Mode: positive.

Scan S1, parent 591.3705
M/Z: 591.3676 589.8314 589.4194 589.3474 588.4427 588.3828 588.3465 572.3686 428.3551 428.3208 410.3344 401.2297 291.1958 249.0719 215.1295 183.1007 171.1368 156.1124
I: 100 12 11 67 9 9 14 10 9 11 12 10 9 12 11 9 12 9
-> Low-mass fragments fit 156.1124 C7H14N3O+. Eluted at 5.5 min.

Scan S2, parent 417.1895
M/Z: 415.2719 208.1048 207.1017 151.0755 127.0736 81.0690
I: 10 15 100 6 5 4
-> Tentatively CCCc1cc(OC(=O)c2c(CCC)cc(OC)cc2OC)cc(OC)c1C(=O)O or a related isomer (C23H28O7, [M+H]+). Eluted at 5.5 min.

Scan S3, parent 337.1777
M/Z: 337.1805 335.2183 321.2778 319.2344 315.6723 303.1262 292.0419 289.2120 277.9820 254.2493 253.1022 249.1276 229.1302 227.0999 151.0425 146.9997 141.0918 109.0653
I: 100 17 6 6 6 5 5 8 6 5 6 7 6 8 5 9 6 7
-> Low-mass fragments fit 109.0653 C7H9O+. Eluted at 5.5 min.
